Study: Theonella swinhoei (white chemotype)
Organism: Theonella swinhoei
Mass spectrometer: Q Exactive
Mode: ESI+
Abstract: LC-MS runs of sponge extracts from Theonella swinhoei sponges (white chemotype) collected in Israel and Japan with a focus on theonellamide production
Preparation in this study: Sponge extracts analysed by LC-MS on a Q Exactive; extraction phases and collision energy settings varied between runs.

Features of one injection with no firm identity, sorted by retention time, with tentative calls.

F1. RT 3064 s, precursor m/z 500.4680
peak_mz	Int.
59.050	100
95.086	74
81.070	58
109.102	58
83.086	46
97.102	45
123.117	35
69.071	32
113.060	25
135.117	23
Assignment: Fragments with one fitting formula: 123.117 C9H15+, 113.060 C6H9O2+, 109.102 C8H13+, 97.102 C7H13+, 95.086 C7H11+, 83.086 C6H11+, 81.070 C6H9+, 69.071 C5H9+, 59.050 C3H7O+.

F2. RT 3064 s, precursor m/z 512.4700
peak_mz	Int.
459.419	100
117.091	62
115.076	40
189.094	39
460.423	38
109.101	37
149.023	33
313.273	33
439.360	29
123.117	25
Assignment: Fragments with one fitting formula: 123.117 C9H15+, 117.091 C6H13O2+, 115.076 C6H11O2+, 109.101 C8H13+.

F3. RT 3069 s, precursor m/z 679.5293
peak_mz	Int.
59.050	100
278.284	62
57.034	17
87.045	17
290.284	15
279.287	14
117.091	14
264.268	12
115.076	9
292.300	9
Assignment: Fragments with one fitting formula: 117.091 C6H13O2+, 115.076 C6H11O2+, 87.045 C4H7O2+, 59.050 C3H7O+, 57.034 C3H5O+.

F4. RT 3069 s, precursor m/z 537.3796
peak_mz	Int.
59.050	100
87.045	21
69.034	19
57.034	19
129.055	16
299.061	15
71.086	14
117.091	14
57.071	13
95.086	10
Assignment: Fragments with one fitting formula: 117.091 C6H13O2+, 95.086 C7H11+, 87.045 C4H7O2+, 71.086 C5H11+, 69.034 C4H5O+, 59.050 C3H7O+, 57.071 C4H9+, 57.034 C3H5O+.

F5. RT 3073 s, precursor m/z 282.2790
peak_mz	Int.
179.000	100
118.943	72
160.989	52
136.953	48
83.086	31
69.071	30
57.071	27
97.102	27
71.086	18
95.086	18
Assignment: Fragments with one fitting formula: 97.102 C7H13+, 95.086 C7H11+, 83.086 C6H11+, 71.086 C5H11+, 69.071 C5H9+, 57.071 C4H9+.

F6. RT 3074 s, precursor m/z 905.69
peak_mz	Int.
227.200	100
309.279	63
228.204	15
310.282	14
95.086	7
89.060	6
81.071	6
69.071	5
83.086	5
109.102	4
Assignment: Fragments with one fitting formula: 95.086 C7H11+, 89.060 C4H9O2+, 83.086 C6H11+, 81.071 C6H9+, 69.071 C5H9+.

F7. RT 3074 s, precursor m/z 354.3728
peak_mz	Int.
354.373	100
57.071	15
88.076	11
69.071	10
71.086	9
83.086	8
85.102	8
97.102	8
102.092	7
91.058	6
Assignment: Fragments with one fitting formula: 102.092 C5H12NO+, 97.102 C7H13+, 88.076 C4H10NO+, 85.102 C6H13+, 83.086 C6H11+, 71.086 C5H11+, 69.071 C5H9+, 57.071 C4H9+.

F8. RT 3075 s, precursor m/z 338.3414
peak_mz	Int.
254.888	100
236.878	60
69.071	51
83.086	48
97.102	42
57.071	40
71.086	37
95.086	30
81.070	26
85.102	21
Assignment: Fragments with one fitting formula: 97.102 C7H13+, 95.086 C7H11+, 85.102 C6H13+, 83.086 C6H11+, 81.070 C6H9+, 71.086 C5H11+, 69.071 C5H9+, 57.071 C4H9+.

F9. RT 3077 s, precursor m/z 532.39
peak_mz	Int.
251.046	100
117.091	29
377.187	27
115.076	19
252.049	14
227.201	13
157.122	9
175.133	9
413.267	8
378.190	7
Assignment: Fragments with one fitting formula: 117.091 C6H13O2+, 115.076 C6H11O2+.

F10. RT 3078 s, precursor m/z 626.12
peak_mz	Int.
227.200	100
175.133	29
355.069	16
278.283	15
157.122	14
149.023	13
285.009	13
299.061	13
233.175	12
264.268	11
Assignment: Reads as siloxane background ion. Estimated probability 0.95.

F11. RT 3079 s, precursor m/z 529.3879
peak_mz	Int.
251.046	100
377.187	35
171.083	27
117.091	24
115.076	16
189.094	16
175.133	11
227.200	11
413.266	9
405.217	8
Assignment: Fragments with one fitting formula: 117.091 C6H13O2+, 115.076 C6H11O2+.

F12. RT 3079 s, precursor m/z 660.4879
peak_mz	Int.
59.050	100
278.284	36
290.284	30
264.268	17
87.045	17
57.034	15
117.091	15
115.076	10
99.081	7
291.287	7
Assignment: Fragments with one fitting formula: 117.091 C6H13O2+, 115.076 C6H11O2+, 99.081 C6H11O+, 87.045 C4H7O2+, 59.050 C3H7O+, 57.034 C3H5O+.

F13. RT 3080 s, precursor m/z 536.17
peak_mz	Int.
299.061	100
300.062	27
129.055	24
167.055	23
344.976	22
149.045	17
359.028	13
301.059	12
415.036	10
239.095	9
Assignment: Reads as siloxane background ion. Estimated probability 0.95.

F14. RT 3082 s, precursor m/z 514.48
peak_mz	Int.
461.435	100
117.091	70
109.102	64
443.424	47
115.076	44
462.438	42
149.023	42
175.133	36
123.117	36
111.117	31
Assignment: Fragments with one fitting formula: 123.117 C9H15+, 117.091 C6H13O2+, 115.076 C6H11O2+, 111.117 C8H15+, 109.102 C8H13+.

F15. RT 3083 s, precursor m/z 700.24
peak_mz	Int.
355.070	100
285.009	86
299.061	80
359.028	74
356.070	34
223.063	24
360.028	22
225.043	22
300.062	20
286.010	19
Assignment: Reads as siloxane background ion. Estimated probability 0.95.

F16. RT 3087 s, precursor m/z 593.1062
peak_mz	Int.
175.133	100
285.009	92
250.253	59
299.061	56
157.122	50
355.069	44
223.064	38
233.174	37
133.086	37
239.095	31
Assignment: Reads as siloxane background ion. Estimated probability 0.95.

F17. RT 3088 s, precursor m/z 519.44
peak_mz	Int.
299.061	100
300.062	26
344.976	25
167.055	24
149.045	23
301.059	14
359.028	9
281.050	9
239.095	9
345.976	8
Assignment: Reads as siloxane background ion. Estimated probability 0.95.

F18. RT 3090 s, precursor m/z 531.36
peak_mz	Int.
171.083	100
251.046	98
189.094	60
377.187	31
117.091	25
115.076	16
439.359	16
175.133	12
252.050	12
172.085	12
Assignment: Fragments with one fitting formula: 117.091 C6H13O2+, 115.076 C6H11O2+.

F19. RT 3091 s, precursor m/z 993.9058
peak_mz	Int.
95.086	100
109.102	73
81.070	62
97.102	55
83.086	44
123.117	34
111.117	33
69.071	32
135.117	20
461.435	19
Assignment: Fragments with one fitting formula: 123.117 C9H15+, 111.117 C8H15+, 109.102 C8H13+, 97.102 C7H13+, 95.086 C7H11+, 83.086 C6H11+, 81.070 C6H9+, 69.071 C5H9+.

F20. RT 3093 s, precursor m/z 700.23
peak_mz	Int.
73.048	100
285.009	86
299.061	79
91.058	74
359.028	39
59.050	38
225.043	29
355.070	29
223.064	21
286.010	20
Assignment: Reads as siloxane background ion. Estimated probability 0.95.

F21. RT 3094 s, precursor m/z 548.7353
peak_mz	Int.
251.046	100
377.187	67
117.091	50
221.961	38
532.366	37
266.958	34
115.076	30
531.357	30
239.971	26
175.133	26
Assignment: Fragments with one fitting formula: 117.091 C6H13O2+, 115.076 C6H11O2+.

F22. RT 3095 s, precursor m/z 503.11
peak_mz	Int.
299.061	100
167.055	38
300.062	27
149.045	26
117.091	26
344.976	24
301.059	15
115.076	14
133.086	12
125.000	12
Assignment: Reads as siloxane background ion. Estimated probability 0.95.

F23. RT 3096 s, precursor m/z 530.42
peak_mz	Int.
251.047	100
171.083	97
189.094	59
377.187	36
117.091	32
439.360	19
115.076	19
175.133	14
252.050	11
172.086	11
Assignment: Fragments with one fitting formula: 117.091 C6H13O2+, 115.076 C6H11O2+.

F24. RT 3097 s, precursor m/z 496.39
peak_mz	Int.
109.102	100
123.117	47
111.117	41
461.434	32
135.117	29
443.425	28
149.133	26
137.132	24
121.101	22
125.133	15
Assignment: Fragments with one fitting formula: 125.133 C9H17+, 123.117 C9H15+, 121.101 C9H13+, 111.117 C8H15+, 109.102 C8H13+.

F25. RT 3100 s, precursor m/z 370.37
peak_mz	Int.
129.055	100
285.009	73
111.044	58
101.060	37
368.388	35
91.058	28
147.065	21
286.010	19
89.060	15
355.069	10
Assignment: Fragments with one fitting formula: 111.044 C6H7O2+, 101.060 C5H9O2+, 89.060 C4H9O2+. Possible markers: 89.060 (polyethylene glycol unit).

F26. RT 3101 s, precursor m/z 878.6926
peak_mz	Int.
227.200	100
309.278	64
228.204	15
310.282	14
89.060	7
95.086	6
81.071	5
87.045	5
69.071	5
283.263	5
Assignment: Fragments with one fitting formula: 95.086 C7H11+, 89.060 C4H9O2+, 87.045 C4H7O2+, 81.071 C6H9+.

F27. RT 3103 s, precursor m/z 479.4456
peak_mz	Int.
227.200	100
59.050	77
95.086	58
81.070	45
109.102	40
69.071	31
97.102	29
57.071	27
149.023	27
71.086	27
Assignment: Fragments with one fitting formula: 109.102 C8H13+, 97.102 C7H13+, 95.086 C7H11+, 81.070 C6H9+, 71.086 C5H11+, 69.071 C5H9+, 59.050 C3H7O+, 57.071 C4H9+.

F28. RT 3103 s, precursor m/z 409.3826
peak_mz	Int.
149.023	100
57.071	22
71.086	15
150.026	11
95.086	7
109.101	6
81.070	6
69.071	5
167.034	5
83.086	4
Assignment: Fragments with one fitting formula: 109.101 C8H13+, 95.086 C7H11+, 81.070 C6H9+, 71.086 C5H11+, 69.071 C5H9+, 57.071 C4H9+.

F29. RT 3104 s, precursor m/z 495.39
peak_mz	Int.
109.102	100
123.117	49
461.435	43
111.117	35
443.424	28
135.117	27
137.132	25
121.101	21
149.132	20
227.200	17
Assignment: Fragments with one fitting formula: 123.117 C9H15+, 121.101 C9H13+, 111.117 C8H15+, 109.102 C8H13+.

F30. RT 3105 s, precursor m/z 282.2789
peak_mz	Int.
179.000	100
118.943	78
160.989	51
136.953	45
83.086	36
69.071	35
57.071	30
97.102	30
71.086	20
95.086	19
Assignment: Fragments with one fitting formula: 97.102 C7H13+, 95.086 C7H11+, 83.086 C6H11+, 71.086 C5H11+, 69.071 C5H9+, 57.071 C4H9+.
